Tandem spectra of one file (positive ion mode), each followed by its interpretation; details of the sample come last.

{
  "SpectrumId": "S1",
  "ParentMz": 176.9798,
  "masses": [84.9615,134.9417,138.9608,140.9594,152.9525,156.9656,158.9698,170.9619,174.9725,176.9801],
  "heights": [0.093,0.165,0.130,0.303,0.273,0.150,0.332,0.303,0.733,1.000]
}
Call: Likely inorganic or metal-containing ion. RT = 2.3 min

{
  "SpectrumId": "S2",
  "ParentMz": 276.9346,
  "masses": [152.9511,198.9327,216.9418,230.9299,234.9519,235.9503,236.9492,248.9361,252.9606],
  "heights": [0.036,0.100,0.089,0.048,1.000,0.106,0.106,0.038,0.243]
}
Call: Likely inorganic or metal-containing ion. RT = 2.5 min

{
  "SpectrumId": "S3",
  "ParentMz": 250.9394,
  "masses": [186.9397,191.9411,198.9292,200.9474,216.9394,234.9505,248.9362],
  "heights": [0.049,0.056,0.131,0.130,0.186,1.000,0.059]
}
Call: Likely inorganic or metal-containing ion. RT = 2.7 min

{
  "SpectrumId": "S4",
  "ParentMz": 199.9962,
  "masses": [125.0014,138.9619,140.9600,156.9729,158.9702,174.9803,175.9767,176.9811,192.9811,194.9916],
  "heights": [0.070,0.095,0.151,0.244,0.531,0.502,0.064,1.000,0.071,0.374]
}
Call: Likely inorganic or metal-containing ion. RT = 2.7 min

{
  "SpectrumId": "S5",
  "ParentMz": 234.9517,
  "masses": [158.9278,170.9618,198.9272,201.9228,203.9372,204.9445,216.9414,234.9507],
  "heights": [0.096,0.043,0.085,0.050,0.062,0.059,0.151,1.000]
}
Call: Likely inorganic or metal-containing ion. RT = 2.7 min

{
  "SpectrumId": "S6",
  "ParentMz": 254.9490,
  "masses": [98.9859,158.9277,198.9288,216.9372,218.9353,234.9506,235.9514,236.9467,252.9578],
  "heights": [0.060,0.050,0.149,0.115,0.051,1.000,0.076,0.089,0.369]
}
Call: Likely inorganic or metal-containing ion. RT = 2.8 min

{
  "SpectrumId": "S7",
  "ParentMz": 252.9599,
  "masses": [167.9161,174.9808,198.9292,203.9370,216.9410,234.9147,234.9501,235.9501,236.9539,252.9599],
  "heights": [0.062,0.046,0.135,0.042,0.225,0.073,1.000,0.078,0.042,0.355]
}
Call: Likely inorganic or metal-containing ion. RT = 2.8 min

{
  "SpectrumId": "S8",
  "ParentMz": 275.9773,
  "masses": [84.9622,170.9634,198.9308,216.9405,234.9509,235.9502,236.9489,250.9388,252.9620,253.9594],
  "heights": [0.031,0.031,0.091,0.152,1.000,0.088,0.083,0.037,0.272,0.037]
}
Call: Likely inorganic or metal-containing ion. RT = 3.0 min

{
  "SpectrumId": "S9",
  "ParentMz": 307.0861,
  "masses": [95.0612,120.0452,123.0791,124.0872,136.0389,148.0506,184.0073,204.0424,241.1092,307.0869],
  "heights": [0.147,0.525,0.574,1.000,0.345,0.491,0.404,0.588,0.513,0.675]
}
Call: [M+H]+ of C13H14N4O3S, probably Cc1cc(C)nc(NS(=O)(=O)c2ccc(NC=O)cc2)n1. Class: Benzene and substituted derivatives. RT = 3.3 min.
Ranked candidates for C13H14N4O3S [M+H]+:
  72% Cc1cc(C)nc(NS(=O)(=O)c2ccc(NC=O)cc2)n1
  28% not listed
Peak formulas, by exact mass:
  95.0612: C5H7N2+
  120.0452: C7H6NO+ (loss of C6H9N3O2S)
  123.0791: C6H9N3+•
  124.0872: C6H10N3+ (loss of C7H5NO3S)
  136.0389: C7H6NO2+ (loss of C6H9N3OS)
  148.0506: C7H6N3O+ (loss of C6H9NO2S)
  184.0073: C7H6NO3S+ (loss of C6H9N3)
  241.1092: C13H13N4O+ (loss of H2O2S)
  307.0869: precursor

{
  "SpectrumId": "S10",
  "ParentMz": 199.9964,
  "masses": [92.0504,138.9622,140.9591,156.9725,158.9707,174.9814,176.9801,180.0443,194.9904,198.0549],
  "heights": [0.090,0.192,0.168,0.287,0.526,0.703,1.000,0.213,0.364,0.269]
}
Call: Likely inorganic or metal-containing ion. RT = 3.5 min

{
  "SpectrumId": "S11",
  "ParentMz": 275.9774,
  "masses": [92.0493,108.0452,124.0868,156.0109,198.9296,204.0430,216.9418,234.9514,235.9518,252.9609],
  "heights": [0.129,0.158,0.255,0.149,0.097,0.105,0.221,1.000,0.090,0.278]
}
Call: Likely inorganic or metal-containing ion. RT = 3.5 min

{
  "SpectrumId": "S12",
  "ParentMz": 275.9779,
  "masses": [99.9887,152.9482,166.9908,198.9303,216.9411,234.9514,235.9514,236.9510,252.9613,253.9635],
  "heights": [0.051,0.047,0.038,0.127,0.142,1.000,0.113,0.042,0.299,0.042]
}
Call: Likely inorganic or metal-containing ion. RT = 4.0 min

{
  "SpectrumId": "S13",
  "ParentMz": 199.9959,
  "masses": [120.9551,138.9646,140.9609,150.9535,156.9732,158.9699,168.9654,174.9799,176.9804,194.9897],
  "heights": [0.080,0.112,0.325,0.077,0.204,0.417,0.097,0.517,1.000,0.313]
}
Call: Likely inorganic or metal-containing ion. RT = 4.5 min

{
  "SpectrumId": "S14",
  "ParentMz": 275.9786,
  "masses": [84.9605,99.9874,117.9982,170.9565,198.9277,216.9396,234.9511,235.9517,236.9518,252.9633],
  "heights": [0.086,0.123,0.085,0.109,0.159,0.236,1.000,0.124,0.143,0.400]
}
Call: Likely inorganic or metal-containing ion. RT = 4.6 min

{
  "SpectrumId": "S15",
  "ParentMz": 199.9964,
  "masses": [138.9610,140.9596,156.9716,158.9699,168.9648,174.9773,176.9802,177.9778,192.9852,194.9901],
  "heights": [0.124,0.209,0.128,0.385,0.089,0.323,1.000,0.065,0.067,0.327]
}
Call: Likely inorganic or metal-containing ion. RT = 5.0 min

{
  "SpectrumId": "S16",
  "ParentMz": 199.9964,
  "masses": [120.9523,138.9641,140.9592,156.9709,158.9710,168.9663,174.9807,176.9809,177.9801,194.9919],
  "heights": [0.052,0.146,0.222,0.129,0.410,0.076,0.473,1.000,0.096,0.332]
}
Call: Likely inorganic or metal-containing ion. RT = 5.5 min

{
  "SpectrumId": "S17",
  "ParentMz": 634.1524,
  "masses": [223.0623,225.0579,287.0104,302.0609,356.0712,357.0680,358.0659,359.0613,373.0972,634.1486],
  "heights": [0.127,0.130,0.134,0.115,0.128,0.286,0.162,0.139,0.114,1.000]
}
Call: Tentative formulas, best first: C30H29NNaO13+ (100% of fragment height). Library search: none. RT = 9.3 min

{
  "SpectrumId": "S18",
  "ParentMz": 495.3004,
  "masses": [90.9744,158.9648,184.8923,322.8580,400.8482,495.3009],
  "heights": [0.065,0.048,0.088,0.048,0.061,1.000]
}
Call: Best ion formula, uncertain: C33H39N2O2+. This scan alone may not settle the call. RT = 9.5 min

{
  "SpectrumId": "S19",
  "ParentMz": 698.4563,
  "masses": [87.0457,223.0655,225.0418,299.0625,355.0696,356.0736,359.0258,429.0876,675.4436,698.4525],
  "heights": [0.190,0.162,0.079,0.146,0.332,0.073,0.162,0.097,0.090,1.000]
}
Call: Likely siloxane background ion. RT = 9.8 min

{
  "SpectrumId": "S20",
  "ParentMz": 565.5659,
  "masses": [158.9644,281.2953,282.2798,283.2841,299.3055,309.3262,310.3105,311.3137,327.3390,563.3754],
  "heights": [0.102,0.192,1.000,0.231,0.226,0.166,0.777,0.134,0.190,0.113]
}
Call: Likely N-[2-(hexadecanoylamino)ethyl]octadecanamide, CCCCCCCCCCCCCCCCCC(=O)NCCNC(=O)CCCCCCCCCCCCCCC or a close isomer (C36H72N2O2, [M+H]+). Class: Fatty Acyls. RT = 10.3 min.
Ranked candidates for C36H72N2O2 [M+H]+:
  73% N-[2-(hexadecanoylamino)ethyl]octadecanamide, CCCCCCCCCCCCCCCCCC(=O)NCCNC(=O)CCCCCCCCCCCCCCC
  27% not listed
Peak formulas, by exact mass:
  281.2953: C18H37N2+
  282.2798: C18H36NO+
  299.3055: C18H39N2O+
  309.3262: C20H41N2+
  310.3105: C20H40NO+
  327.3390: C20H43N2O+

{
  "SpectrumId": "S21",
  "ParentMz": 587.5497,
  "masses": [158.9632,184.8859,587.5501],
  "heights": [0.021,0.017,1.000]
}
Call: Likely inorganic or metal-containing ion. This scan alone may not settle the call. RT = 10.3 min

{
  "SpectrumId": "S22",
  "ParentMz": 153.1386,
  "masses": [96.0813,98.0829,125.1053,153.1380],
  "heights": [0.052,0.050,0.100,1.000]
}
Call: Composition C9H17N2+; not identified further. Class: Azepanes. RT = 10.4 min.
Peak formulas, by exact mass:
  96.0813: C6H10N+ (loss of C3H7N)
  153.1380: precursor

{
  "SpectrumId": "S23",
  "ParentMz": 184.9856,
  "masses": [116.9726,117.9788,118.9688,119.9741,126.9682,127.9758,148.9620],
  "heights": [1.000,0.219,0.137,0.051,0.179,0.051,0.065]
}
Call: Likely inorganic or metal-containing ion. RT = 10.8 min

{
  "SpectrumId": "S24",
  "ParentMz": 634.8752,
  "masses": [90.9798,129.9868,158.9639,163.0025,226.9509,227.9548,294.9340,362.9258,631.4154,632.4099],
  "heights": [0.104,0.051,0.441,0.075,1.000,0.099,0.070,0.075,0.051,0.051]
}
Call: Likely inorganic or metal-containing ion. RT = 11.3 min

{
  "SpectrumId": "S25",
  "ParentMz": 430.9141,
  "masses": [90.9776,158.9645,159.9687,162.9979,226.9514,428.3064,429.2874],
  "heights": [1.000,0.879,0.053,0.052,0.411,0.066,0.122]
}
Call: Probably not a sample metabolite as such: salt cluster ion, C6H6O12Na7+. RT = 11.4 min

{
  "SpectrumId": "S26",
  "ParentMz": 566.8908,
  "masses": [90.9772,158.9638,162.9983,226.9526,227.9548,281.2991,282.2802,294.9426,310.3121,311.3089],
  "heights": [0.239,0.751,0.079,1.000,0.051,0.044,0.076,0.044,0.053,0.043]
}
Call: Likely inorganic or metal-containing ion. RT = 11.5 min

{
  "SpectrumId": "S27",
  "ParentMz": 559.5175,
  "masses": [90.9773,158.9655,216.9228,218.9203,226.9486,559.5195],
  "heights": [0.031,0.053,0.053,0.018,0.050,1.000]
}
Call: Composition C34H68N2NaO2+; not identified further. Another ion of the same compound would help confirm this. RT = 11.6 min

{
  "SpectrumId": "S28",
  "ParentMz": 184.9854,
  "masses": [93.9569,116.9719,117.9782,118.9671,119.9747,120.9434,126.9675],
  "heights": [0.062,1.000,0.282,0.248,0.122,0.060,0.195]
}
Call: Likely inorganic or metal-containing ion. RT = 11.7 min

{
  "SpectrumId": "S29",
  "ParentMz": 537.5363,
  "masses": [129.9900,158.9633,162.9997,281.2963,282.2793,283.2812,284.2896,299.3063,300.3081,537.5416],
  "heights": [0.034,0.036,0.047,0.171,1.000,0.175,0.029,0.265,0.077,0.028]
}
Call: [M+H]+ of C34H68N2O2; a weak lead is N-[2-(hexadecanoylamino)ethyl]hexadecanamide, CCCCCCCCCCCCCCCC(=O)NCCNC(=O)CCCCCCCCCCCCCCC or something close to it. This scan alone may not settle the call. RT = 11.7 min.
Ranked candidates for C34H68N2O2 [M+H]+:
  66% N-[2-(hexadecanoylamino)ethyl]hexadecanamide, CCCCCCCCCCCCCCCC(=O)NCCNC(=O)CCCCCCCCCCCCCCC
  34% not listed
Peak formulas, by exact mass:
  281.2963: C18H37N2+
  282.2793: C18H36NO+
  299.3063: C18H39N2O+
  537.5416: precursor

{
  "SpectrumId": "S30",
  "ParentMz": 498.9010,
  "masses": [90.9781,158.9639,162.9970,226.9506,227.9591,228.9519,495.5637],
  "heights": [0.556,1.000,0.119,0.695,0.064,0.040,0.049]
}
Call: Probably not a sample metabolite as such: salt cluster ion, C7H3O10F6Na6+. RT = 11.7 min

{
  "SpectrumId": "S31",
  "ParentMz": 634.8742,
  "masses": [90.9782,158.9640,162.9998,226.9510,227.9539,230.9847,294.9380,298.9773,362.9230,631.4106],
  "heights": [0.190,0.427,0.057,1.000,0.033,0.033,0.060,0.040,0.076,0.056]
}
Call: Likely inorganic or metal-containing ion. RT = 11.8 min

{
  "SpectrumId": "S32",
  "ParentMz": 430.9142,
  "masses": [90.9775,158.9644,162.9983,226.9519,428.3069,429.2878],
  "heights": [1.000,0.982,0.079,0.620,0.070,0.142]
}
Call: Probably not a sample metabolite as such: salt cluster ion, C6H6O12Na7+. RT = 12.0 min

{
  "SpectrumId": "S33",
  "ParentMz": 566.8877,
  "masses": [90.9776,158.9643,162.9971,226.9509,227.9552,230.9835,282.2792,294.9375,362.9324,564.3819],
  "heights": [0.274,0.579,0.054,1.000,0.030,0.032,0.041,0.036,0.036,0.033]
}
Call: Likely inorganic or metal-containing ion. RT = 12.1 min

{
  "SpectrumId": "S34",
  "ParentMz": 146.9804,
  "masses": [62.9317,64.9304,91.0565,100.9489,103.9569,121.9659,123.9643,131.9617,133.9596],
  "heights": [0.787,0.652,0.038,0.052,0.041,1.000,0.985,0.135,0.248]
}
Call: Likely inorganic or metal-containing ion. RT = 12.2 min

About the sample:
Organism or sample type: Mus musculus
Instrument: maXis
Preparation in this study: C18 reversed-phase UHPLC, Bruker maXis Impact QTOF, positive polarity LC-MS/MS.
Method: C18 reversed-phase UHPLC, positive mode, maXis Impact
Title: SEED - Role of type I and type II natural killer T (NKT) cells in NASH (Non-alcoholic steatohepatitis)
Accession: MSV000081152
